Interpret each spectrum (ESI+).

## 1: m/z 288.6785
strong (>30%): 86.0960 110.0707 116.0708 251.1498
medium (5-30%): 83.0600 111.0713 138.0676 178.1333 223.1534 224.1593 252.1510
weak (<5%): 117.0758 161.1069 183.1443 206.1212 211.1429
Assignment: By mass alone: 86.0960 C5H12N+, 83.0600 C4H7N2+. Often a marker: 86.0960 (leucine or isoleucine immonium); isomers are possible. Eluted at 2.5 min.

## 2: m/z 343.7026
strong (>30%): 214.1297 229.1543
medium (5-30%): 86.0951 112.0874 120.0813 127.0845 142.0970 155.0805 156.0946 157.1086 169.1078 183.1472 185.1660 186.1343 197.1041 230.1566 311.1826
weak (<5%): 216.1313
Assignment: By mass alone: 120.0813 C8H10N+, 86.0951 C5H12N+. Eluted at 2.6 min.

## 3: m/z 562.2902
strong (>30%): 229.1543 [C11H21N2O3+]
medium (5-30%): 86.0964 [C5H12N+] 104.0524 [C4H10NS+] 130.0867 [C6H12NO2+] 157.0978 [C7H13N2O2+] 175.1071 [C7H15N2O3+] 185.0918 [C8H13N2O3+] 203.1027 [C8H15N2O4+] 230.1591 316.1304 [C13H22N3O4S+] 334.1442 360.1934 [C16H30N3O4S+] 562.2853 [C24H44N5O8S+ precursor]
weak (<5%): 110.0701 129.1023 [C6H13N2O+] 141.0638 183.1502 300.1592
Assignment: C24H44N5O8S+; most likely C24H43N5O8S as [M+H]+. No structure assigned. Estimated probability 0.87. Eluted at 2.5 min.

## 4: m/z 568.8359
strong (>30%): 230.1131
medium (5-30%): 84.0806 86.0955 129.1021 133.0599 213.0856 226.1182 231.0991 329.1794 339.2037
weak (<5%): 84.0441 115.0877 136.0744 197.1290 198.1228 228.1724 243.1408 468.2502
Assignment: By mass alone: 86.0955 C5H12N+, 84.0806 C5H10N+. Often a marker: 86.0955 (leucine or isoleucine immonium); isomers are possible. Eluted at 2.6 min.

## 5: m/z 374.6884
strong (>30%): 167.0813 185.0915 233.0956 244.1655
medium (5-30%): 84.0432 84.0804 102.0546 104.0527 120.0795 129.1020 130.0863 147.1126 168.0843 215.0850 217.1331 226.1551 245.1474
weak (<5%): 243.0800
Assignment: By mass alone: 102.0546 C4H8NO2+, 84.0804 C5H10N+. Eluted at 2.4 min.

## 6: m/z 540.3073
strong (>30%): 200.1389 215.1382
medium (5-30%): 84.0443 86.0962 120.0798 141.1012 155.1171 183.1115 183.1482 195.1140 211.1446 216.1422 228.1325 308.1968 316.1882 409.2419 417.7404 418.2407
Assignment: By mass alone: 86.0962 C5H12N+, 84.0443 C4H6NO+. Often a marker: 86.0962 (leucine or isoleucine immonium); isomers are possible. Eluted at 2.6 min.

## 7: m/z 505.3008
strong (>30%): 229.1541 [C11H21N2O3+] 230.1125 [C9H16N3O4+]
medium (5-30%): 86.0956 [C5H12N+] 136.0748 [C8H10NO+] 197.1286 [C10H17N2O2+] 226.1180 [C10H16N3O3+] 230.1566 249.1607 [C14H21N2O2+]
weak (<5%): 84.0434 120.0797 [C8H10N+] 198.1232 214.1572 231.1119 [C13H15N2O2+] 325.1870 [C15H25N4O4+ (loss of C11H16O2)] 339.2059 [C21H27N2O2+ (loss of C5H14N2O4)]
Assignment: C26H41N4O6+; most likely C26H40N4O6 as [M+H]+. No structure assigned. Estimated probability 0.88. Eluted at 2.6 min.

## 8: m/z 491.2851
strong (>30%): 86.0965 [C5H12N+] 136.0728 229.1531 [C11H21N2O3+]
medium (5-30%): 84.0824 102.0544 [C4H8NO2+] 116.0699 [C5H10NO2+] 119.0495 [C8H7O+] 120.0804 [C8H10N+] 127.0865 [C6H11N2O+] 129.1009 [C6H13N2O+] 141.1035 155.0814 [C7H11N2O2+] 156.0780 159.0916 [C10H11N2+] 183.1093 [C4H15N4O4+] 235.1443 [C13H19N2O2+] 245.1287 [C14H17N2O2+] 263.1354 [C9H19N4O5+]
Assignment: Best ion formula, uncertain: C25H39N4O6+. Estimated probability 0.58. Eluted at 2.6 min.
Candidates for C25H38N4O6 [M+H]+, with the chance of each: tyrosyl-l-valyl-l-prolyl-l-leucine, CC(C)CC(NC(=O)C1CCCN1C(=O)C(NC(=O)C(N)Cc1ccc(O)cc1)C(C)C)C(=O)O 0.20; CC(C)CC(NC(=O)C(NC(=O)C(N)Cc1ccc(O)cc1)C(C)C)C(=O)N1CCCC1C(=O)O (in silico) 0.03; not listed 0.77

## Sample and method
Organism listed for the study: Homo sapiens
Acquired on: maXis
This injection: medium: reinforced clostridial medium; method: C18 reverse phase, positive ESI, maXis Impact HD; extract: SPE, 100% methanol elution; setting: anaerobic; material: culture supernatant
Data set: HMP cultures full set
